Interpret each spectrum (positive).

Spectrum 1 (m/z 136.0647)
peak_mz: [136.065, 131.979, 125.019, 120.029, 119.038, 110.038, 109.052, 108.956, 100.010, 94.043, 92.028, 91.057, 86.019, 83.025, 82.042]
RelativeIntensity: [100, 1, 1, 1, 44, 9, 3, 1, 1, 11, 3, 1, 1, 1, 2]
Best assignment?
Best ion formula, uncertain: C3H11N3OP+. Possibly formed in the source. Confidence 0.62. tR 0.7 min.
Assigned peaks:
136.065 C3H11N3OP+ (precursor)
119.038 C3H8N2OP+ loss of NH3
109.052 C2H10N2OP+ loss of HCN
94.043 C2H9NOP+ loss of CH2N2
82.042 CH9NOP+ loss of C2H2N2

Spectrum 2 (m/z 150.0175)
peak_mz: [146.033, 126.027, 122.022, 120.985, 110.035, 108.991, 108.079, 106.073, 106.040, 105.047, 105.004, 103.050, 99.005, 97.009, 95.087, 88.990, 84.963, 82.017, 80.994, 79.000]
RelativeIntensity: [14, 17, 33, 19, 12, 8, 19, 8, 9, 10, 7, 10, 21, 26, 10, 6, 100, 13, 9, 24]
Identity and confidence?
Reads as inorganic or metal-containing ion. A better scan would help confirm this. Confidence 0.63. tR 0.9 min.

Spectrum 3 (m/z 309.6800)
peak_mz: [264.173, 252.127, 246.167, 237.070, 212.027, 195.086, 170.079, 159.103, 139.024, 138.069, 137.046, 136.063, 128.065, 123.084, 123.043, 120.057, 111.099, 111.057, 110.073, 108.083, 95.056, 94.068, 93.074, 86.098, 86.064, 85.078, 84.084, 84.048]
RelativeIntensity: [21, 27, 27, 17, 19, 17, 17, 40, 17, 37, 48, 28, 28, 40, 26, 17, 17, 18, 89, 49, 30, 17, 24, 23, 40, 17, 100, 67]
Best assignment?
Small ions: 86.098 C5H12N+. Often a marker: 86.098 (leucine or isoleucine immonium); isomers are possible. No formula scored well. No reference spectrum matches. tR 2.3 min.

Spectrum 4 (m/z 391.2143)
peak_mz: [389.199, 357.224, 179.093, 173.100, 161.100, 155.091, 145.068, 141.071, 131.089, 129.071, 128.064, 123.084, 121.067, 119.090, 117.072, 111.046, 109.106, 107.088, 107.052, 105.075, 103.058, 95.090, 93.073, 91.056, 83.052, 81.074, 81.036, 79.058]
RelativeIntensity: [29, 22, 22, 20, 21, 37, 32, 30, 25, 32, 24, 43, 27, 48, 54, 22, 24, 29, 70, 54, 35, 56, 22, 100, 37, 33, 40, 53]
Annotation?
Best ion formula, uncertain: C22H31O6+. Some main peaks are unassigned, so the spectrum may be mixed. tR 2.6 min.

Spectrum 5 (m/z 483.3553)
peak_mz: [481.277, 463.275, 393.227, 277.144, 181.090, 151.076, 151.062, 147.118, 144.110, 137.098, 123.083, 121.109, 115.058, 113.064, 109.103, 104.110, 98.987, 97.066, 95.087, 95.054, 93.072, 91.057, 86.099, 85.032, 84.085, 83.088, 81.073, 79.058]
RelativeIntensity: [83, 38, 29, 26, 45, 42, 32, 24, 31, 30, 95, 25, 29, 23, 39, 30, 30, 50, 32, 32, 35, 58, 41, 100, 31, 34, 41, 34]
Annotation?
Small ions: 109.103 C8H13+, 97.066 C6H9O+. No formula scored well. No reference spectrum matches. tR 2.6 min.

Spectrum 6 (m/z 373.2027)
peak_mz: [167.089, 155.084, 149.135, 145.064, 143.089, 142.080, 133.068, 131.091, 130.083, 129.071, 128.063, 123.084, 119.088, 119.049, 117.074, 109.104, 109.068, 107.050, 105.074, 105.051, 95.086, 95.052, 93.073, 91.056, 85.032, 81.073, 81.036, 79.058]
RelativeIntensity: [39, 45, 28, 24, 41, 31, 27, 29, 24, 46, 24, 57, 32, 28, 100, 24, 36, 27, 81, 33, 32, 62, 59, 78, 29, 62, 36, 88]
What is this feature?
Best ion formula, uncertain: C22H29O5+. Some main peaks are unassigned, so the spectrum may be mixed. tR 2.7 min.

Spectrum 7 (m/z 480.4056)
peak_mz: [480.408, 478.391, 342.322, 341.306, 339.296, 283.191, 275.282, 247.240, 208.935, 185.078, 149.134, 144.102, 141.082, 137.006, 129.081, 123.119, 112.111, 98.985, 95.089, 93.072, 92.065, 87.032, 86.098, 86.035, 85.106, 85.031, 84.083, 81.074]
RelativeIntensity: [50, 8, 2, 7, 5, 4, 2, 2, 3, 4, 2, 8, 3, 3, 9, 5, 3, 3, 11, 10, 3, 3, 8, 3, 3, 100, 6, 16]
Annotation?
Ion formula C29H54NO4+; adduct and structure open. Some main peaks are unassigned, so the spectrum may be mixed. tR 3.8 min.

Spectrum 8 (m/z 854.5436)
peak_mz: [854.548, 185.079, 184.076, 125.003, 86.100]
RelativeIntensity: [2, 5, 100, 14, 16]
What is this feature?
A weak lead: PC 38:6;O3, C46H80NO11P, [M+H]+. Confidence 0.64. tR 4.7 min.

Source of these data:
Sample origin: Mus musculus
Mass spectrometer: maXis
Health: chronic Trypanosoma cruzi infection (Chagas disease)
Material: heart tissue
Study: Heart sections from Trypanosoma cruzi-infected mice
